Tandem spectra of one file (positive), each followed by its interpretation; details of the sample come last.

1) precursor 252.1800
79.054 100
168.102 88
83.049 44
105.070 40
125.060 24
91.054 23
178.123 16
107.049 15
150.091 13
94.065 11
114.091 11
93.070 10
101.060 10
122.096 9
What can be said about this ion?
By mass alone: 105.070 C8H9+, 91.054 C7H7+, 79.054 C6H7+. Candidate ion formulas, none certain: C11H26NO5+ (100% of fragment height). Elutes at 5.1 min.

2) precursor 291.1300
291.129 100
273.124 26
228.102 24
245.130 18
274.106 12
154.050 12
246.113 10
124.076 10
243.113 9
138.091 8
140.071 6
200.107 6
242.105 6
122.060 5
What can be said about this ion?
By mass alone: 154.050 C7H8NO3+, 138.091 C8H12NO+, 124.076 C7H10NO+. Elutes at 5.1 min.

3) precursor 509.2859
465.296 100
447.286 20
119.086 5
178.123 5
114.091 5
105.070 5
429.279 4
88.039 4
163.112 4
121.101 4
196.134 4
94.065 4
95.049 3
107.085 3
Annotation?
Neutral losses: CO2 to 465.296. Ion formula probably C26H41N2O8+. (p = 0.65). Elutes at 5.1 min.

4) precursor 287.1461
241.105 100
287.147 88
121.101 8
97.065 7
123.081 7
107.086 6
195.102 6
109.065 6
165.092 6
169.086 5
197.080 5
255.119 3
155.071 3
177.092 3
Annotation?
Neutral losses: C2H6O to 241.105. Ion formula probably C12H24NaO6+. Another ion of the same compound would help confirm this. (p = 0.62). Elutes at 5.1 min.

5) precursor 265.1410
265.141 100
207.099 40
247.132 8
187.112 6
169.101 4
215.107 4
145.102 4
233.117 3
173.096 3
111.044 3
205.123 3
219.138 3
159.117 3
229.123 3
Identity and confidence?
Neutral losses: H2O to 247.132. Assigned ions: 247.132 C13H20NaO3+, 207.099 C10H16NaO3+. Likely formula C13H22O4 ([M+Na]+, ion C13H22NaO4+). (p = 0.80). Elutes at 5.2 min.

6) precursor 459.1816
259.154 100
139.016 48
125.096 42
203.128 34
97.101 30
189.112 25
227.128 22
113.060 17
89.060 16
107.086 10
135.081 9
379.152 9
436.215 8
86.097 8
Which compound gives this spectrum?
By mass alone: 125.096 C8H13O+, 113.060 C6H9O2+, 97.101 C7H13+. Elutes at 5.2 min.

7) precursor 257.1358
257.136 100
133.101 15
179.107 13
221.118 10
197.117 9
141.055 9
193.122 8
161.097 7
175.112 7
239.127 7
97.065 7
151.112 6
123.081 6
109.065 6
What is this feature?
By mass alone: 133.101 C10H13+. Elutes at 5.2 min.

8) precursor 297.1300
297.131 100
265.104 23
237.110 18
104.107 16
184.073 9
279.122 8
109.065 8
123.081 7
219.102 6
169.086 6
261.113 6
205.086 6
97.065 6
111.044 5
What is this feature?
Neutral losses: CH4O to 265.104. By mass alone: 123.081 C8H11O+, 109.065 C7H9O+, 104.107 C5H14NO+. Elutes at 5.2 min.

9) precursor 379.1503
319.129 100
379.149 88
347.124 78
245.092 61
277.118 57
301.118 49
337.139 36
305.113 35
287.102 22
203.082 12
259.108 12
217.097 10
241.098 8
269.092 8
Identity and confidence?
Neutral losses: CH4O to 347.124, C2H2O to 337.139, C2H4O2 to 319.129, C6H10O5 to 217.097. Likely formula C18H22N2O7 ([M+H]+, ion C18H23N2O7+). (p = 0.87). Elutes at 5.2 min.

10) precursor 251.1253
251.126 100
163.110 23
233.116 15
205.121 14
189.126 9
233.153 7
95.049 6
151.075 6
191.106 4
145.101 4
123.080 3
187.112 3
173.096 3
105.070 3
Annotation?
Neutral losses: H2O to 233.116, CH2O2 to 205.121. Likely formula C12H20O4 ([M+Na]+, ion C12H20NaO4+). (p = 0.79). Elutes at 5.2 min.

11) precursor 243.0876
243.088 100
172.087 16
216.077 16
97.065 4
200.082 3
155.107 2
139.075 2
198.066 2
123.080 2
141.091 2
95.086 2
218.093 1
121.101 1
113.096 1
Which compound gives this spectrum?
Neutral losses: HCN to 216.077, HNCO to 200.082, CH3NO to 198.066. [M+H]+ of C12H10N4O2; probably lumichrome, Cc1cc2nc3[nH]c(=O)[nH]c(=O)c3nc2cc1C or a near isomer. Likely class: Pteridines and derivatives. (p = 0.85). Elutes at 5.3 min.
Possible structures for C12H10N4O2 [M+H]+ (probability): lumichrome, Cc1cc2nc3[nH]c(=O)[nH]c(=O)c3nc2cc1C, p=0.35; 8,9-dimethyl-1H-pyrimido[5,4-c]cinnoline-2,4-dione, Cc1cc2nnc3c(=O)[nH]c(=O)[nH]c3c2cc1C, p=0.07; other, p=0.58

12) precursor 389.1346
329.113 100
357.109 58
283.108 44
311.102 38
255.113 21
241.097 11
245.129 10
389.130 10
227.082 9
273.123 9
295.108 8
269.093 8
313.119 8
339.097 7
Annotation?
Neutral losses: CH4O to 357.109, C2H4O2 to 329.113. Assigned ions: 357.109 C18H17N2O6+, 329.113 C17H17N2O5+, 283.108 C16H15N2O3+. Likely formula C19H20N2O7 ([M+H]+, ion C19H21N2O7+). (p = 0.81). Elutes at 5.3 min.

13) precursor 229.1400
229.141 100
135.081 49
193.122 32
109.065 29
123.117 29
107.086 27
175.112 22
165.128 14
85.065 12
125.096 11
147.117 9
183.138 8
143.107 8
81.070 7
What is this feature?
Unknown. Elutes at 5.3 min.

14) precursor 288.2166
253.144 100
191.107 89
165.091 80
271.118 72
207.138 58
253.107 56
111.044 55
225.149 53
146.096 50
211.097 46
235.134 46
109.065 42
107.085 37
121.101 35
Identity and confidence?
Not annotated. Elutes at 5.3 min.

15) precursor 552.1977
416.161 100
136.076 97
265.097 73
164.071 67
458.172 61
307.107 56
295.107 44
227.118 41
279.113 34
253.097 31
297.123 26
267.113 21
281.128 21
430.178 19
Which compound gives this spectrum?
By mass alone: 136.076 C8H10NO+. Candidate ion formulas, none certain: C28H30N3O9+ (96% of fragment height). Elutes at 5.3 min.

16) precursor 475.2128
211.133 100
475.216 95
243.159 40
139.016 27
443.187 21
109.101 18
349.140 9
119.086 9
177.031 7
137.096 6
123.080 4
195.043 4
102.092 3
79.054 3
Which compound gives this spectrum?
Neutral losses: CH4O to 443.187. By mass alone: 137.096 C9H13O+, 119.086 C9H11+, 109.101 C8H13+. Elutes at 5.3 min.

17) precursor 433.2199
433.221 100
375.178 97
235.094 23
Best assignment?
Composition C22H34NaO7+; not identified further. (p = 0.99). Elutes at 5.3 min.

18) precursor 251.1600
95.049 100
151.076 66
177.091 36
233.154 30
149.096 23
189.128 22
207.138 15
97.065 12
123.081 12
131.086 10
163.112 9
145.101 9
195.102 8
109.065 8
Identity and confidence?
By mass alone: 97.065 C6H9O+. Elutes at 5.3 min.

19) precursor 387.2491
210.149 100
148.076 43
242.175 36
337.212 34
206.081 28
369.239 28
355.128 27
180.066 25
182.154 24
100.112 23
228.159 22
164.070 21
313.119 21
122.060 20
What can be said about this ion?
Neutral losses: H2O to 369.239. Likely formula C19H34N2O6 ([M+H]+, ion C19H35N2O6+). This scan alone may not settle the call. (p = 0.87). Elutes at 5.4 min.

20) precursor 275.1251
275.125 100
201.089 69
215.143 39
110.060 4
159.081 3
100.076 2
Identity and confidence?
Likely formula C14H20O4 ([M+Na]+, ion C14H20NaO4+). Another ion of the same compound would help confirm this. (p = 0.77). Elutes at 5.4 min.

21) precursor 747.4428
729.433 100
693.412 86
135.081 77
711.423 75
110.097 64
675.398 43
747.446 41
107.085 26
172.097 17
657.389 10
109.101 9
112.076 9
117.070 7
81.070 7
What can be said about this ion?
Neutral losses: H2O to 729.433, 2 H2O to 711.423, 3 H2O to 693.412. Likely formula C40H62N2O11 ([M+H]+, ion C40H63N2O11+). (p = 0.77). Elutes at 5.4 min.

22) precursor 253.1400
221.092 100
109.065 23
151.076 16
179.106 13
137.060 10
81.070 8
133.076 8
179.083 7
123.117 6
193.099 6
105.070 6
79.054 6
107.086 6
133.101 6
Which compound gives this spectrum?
By mass alone: 123.117 C9H15+, 81.070 C6H9+. Elutes at 5.4 min.

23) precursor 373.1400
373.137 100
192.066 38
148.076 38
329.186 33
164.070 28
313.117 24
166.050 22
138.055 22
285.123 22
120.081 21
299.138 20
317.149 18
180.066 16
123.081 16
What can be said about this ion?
By mass alone: 138.055 C7H8NO2+, 123.081 C8H11O+, 120.081 C8H10N+. Elutes at 5.4 min.

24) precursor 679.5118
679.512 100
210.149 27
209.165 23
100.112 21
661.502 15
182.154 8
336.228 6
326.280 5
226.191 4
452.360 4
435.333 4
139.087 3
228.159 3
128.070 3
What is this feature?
Neutral losses: H2O to 661.502. Fragment formulas: 210.149 C12H20NO2+, 209.165 C12H21N2O+. Tentatively O=C1CCCCC(=O)NCCCCCCNC(=O)CCCCC(=O)NCCCCCCNC(=O)CCCCC(=O)NCCCCCCN1 or a related isomer (C36H66N6O6, [M+H]+). Likely class: Lactams. (p = 0.51). Elutes at 5.4 min.
Possible structures for C36H66N6O6 [M+H]+ (probability): O=C1CCCCC(=O)NCCCCCCNC(=O)CCCCC(=O)NCCCCCCNC(=O)CCCCC(=O)NCCCCCCN1, p=0.35; other, p=0.65

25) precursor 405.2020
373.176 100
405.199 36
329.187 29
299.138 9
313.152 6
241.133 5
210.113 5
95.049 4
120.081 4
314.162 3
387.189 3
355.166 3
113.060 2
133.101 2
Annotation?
Neutral losses: CH4O to 373.176. Likely formula C21H28N2O6 ([M+H]+, ion C21H29N2O6+). (p = 0.78). Elutes at 5.4 min.

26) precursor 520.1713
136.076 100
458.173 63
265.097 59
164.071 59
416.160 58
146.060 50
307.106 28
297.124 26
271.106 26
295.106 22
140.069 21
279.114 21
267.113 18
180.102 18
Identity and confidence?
By mass alone: 136.076 C8H10NO+. Elutes at 5.4 min.

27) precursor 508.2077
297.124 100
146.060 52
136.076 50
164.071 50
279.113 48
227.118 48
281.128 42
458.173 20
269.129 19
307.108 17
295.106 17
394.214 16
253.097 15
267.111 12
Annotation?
Peaks explained: 297.124 C17H17N2O3+, 146.060 C9H8NO+, 136.076 C8H10NO+. Likely formula C27H29N3O7 ([M+H]+, ion C27H30N3O7+). (p = 0.81). Elutes at 5.5 min.

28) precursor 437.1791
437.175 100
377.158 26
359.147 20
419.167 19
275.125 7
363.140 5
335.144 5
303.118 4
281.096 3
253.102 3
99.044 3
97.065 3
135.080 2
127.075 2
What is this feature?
Neutral losses: C2H4O2 to 377.158, C6H10O5 to 275.125. By mass alone: 97.065 C6H9O+. Elutes at 5.5 min.

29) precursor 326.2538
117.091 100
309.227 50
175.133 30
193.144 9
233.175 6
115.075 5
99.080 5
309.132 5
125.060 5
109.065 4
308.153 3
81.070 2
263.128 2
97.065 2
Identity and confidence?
Neutral losses: NH3 to 309.227. Fragments: 309.227 C15H33O6+, 175.133 C9H19O3+, 117.091 C6H13O2+. Tentatively PPG (5), CC(O)COC(C)COC(C)COC(C)COC(C)CO or a related isomer (C15H32O6, [M+NH4]+). (p = 0.56). Elutes at 5.5 min.
Possible structures for C15H32O6 [M+NH4]+ (probability): PPG (5), CC(O)COC(C)COC(C)COC(C)COC(C)CO, p=0.33; OCCCOCCCOCCCOCCCOCCCO, p=0.22; CC(O)COCC(C)OCC(C)OCC(C)OCC(C)O (in silico), p=0.06; CC(O)COC(C)COCC(C)OCC(C)OCC(C)O, p=0.04; CC(O)COCC(C)OC(C)COCC(C)OC(C)CO, p=0.03; other, p=0.32

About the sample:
Organism or sample type: Pseudo-nitzschia hasleana
Mass spectrometer: Q-Exactive
Material: culture dissolved organic matter
Extract: unfiltered
Dataset: Pseudonitzschia Metabolomes
Repository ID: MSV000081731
